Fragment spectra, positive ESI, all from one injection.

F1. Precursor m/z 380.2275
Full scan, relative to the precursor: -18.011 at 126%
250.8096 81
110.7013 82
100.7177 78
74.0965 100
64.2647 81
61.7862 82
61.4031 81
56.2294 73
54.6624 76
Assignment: Best ion formula, uncertain: C17H34NO8+. This ion alone may not settle the call. Some main peaks are unassigned, so the spectrum may be mixed. tR 1170 s. CE 30.

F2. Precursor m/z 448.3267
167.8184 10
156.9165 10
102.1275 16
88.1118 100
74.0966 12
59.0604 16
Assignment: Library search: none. No formula scored well. Fragments with one fitting formula: 102.1275 C6H16N+, 88.1118 C5H14N+, 74.0966 C4H12N+, 59.0604 C2H7N2+. The spectrum may be mixed. tR 1170 s. CE 30.

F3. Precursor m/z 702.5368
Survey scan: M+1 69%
673.2697 18
291.2328 18
194.7965 17
177.1122 30 C8H17O4+
133.0861 96 C6H13O3+
125.1326 21 C9H17+
89.0593 100 C4H9O2+
Assignment: C35H76NO12+; most likely C35H72O12 as [M+NH4]+. No structure assigned. Likely class: Organooxygen compounds. Confidence 0.79. tR 1172 s. CE 30.
Ranked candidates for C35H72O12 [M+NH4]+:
- CCCCCCCCCCCCCOCCOCCOCCOCCOCCOCCOCCOCCOCCOCCOCCO: 49%
- CC(C)CCCCCCCCCCOCCOCCOCCOCCOCCOCCOCCOCCOCCOCCOCCO: 3%
- not listed: 48%

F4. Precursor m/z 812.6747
493.4250 23 C31H57O4+
201.1631 10 C15H21+
197.0805 100 C10H13O4+
149.1320 15 C11H17+
147.1171 9 C11H15+
135.1165 15 C10H15+
131.0852 11 C10H11+
123.1166 17 C9H15+
121.1010 22 C9H13+
119.0855 11 C9H11+
109.1009 25 C8H13+
107.0854 16 C8H11+
105.0696 10 C8H9+
95.0853 29 C7H11+
Assignment: C51H90NO6+; most likely C51H86O6 as [M+NH4]+. No structure assigned. Confidence 0.89. The spectrum may be mixed. tR 1172 s. CE 30.

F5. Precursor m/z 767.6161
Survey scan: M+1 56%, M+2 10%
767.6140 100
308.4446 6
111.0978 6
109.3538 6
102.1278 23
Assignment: Best ion formula, uncertain: C47H84NaO6+. This scan alone may not settle the call. tR 1173 s. CE 30.

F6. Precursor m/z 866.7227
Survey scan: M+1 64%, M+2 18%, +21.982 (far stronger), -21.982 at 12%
589.5233 81
577.5107 67
561.4882 74 C36H65O4+
551.5016 100 C35H67O4+
549.4914 53
149.0957 42 C10H13O+
109.1014 59 C8H13+
97.1017 45 C7H13+
95.8640 47
95.0858 94 C7H11+
Assignment: Best ion formula, uncertain: C55H96NO6+. tR 1176 s. CE 30.

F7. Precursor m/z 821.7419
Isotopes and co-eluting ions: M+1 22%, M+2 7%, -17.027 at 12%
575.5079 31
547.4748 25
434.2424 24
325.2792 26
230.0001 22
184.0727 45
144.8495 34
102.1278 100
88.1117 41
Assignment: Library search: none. No formula scored well. Fragments with one fitting formula: 102.1278 C6H16N+, 88.1117 C5H14N+. tR 1176 s. CE 30.

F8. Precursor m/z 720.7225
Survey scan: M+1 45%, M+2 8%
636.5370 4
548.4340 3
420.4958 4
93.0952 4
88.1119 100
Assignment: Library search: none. Ranked ion formulas (unconfirmed): C47H94NO3+ (score 0.63, explains 57%). Fragments with one fitting formula: 88.1119 C5H14N+. tR 1177 s. CE 30.

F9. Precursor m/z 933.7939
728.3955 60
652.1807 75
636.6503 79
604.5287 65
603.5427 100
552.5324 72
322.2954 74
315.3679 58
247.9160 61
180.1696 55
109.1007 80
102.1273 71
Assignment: Best ion formula, uncertain: C57H106NO8+. The selected precursor is its M+1 isotope peak. The spectrum may be mixed. tR 1179 s. CE 30.

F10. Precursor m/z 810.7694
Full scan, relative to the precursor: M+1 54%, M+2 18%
567.8163 15
542.7271 15
535.4734 19
102.1273 100 C6H16N+
Assignment: Best ion formula, uncertain: C54H100NO3+. Confidence 0.52. tR 1180 s. CE 30.

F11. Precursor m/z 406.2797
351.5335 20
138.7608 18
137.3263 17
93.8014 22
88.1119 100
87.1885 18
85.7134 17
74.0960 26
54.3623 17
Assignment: Best ion formula, uncertain: C20H40NO7+. This ion alone may not settle the call. Some main peaks are unassigned, so the spectrum may be mixed. The spectrum may be mixed. tR 1184 s. CE 30.

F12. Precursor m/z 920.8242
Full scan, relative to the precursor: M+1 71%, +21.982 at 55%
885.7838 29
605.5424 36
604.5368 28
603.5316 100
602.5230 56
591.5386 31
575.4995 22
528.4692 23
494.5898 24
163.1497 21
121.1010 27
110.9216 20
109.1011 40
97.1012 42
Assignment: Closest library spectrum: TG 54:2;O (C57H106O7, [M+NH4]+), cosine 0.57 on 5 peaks; too weak to name it. No formula scored well. Mass differences fit H2O + NH3 to 885.7838. Fragments with one fitting formula: 121.1010 C9H13+, 109.1011 C8H13+, 97.1012 C7H13+. tR 1185 s. CE 30.

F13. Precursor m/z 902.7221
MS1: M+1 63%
584.4750 100
583.4715 77 C38H63O4+
299.2579 98 C18H35O3+
201.1636 87 C15H21+
159.1166 58 C12H15+
145.1011 59 C11H13+
133.1010 53 C10H13+
131.0853 98 C10H11+
121.1010 59 C9H13+
119.0853 85 C9H11+
117.0696 71 C9H9+
109.1009 48 C8H13+
105.0696 65 C8H9+
95.0853 90 C7H11+
Assignment: Composition C58H96NO6+; not identified further. Likely class: Glycerolipids. Confidence 0.97. tR 1187 s. CE 30.

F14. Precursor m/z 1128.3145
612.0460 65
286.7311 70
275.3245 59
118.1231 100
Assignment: Reads as siloxane background ion. This scan alone may not settle the call. Confidence 0.93. tR 1188 s. CE 30.

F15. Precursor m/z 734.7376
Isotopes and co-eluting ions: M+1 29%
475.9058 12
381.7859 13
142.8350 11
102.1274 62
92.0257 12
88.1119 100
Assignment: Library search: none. Ranked ion formulas (unconfirmed): C48H96NO3+ (score 0.73, explains 67%). Fragments with one fitting formula: 102.1274 C6H16N+, 88.1119 C5H14N+. tR 1190 s. CE 30.

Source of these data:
Species: Caenorhabditis elegans
Mass spectrometer: Thermo Orbitrap ID-X Tribrid
Sample: method: positive mode lipidomics, C18; material: whole worms (day 1 adults); genotype: wild type; medium: NGM plates with OP50, 51 mM NaCl; time: day 1 adult; sample source: C.Elegans tissue
Dataset: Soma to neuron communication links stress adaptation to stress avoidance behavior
